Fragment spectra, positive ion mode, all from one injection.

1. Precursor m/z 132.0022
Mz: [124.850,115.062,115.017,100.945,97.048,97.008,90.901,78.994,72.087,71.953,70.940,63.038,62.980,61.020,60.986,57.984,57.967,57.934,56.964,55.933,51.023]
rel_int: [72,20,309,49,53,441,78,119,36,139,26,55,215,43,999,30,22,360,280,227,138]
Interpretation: Reads as inorganic or metal-containing ion. A better scan would help confirm this. tR 977 s.

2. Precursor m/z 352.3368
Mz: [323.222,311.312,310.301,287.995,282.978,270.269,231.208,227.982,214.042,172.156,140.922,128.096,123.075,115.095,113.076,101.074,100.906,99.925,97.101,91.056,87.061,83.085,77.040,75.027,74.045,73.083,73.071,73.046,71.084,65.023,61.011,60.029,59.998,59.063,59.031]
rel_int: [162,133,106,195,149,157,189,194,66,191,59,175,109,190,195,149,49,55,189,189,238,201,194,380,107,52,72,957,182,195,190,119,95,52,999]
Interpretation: Small ions: 97.101 C7H13+, 83.085 C6H11+, 71.084 C5H11+. No formula scored well. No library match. tR 979 s.

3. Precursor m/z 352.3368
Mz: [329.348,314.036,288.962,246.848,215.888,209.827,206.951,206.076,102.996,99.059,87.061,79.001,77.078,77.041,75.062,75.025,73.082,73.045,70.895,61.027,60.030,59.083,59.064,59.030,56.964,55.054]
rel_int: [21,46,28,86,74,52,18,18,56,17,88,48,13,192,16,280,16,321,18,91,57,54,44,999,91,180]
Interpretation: Small ions: 61.027 C2H5O2+, 55.054 C4H7+. No formula scored well. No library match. tR 980 s.

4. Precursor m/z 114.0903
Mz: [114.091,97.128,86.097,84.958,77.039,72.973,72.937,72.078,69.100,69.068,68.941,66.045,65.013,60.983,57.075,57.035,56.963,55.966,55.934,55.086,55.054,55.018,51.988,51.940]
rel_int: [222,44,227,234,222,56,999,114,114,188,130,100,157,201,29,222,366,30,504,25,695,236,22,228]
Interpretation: Ion formula C6H12NO+; adduct and structure open. A better scan would help confirm this. Much of the strong signal is not assigned to this ion. tR 981 s.

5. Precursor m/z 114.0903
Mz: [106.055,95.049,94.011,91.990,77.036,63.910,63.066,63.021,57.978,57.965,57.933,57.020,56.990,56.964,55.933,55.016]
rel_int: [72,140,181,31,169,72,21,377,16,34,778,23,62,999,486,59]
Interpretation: Best ion formula, uncertain: C6H12NO+. Much of the strong signal is not assigned to this ion. tR 981 s.

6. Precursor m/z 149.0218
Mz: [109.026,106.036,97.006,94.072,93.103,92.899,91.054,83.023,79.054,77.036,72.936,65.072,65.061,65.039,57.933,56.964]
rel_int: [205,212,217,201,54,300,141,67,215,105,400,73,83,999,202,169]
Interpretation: Best ion formula, uncertain: C8H5O3+. Much of the strong signal is not assigned to this ion. tR 982 s.

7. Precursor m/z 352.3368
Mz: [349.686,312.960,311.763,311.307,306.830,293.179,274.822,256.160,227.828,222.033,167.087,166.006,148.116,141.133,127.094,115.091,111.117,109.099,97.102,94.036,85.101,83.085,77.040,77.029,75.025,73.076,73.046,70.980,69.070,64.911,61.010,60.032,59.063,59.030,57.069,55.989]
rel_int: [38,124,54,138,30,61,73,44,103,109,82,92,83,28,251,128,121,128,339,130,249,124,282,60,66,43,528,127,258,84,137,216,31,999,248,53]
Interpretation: Small ions: 85.101 C6H13+, 83.085 C6H11+, 69.070 C5H9+, 57.069 C4H9+. No formula scored well. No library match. tR 986 s.

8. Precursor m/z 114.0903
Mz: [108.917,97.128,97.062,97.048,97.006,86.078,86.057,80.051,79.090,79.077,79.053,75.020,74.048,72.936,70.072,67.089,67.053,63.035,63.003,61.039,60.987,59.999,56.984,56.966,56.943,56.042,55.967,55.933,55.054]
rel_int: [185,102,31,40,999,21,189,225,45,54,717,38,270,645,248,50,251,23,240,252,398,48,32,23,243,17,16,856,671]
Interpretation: Ion formula C6H12NO+; adduct and structure open. Much of the strong signal is not assigned to this ion. tR 987 s.

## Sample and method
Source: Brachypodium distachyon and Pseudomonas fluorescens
Acquired on: 6520 Quadrupole Time-of-Flight LC/MS
Study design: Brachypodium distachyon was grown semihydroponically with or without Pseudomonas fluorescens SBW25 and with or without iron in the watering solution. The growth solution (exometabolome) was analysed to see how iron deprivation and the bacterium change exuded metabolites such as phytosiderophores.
Material: plant growth solution
Strain: Bd21 and SBW25
Study: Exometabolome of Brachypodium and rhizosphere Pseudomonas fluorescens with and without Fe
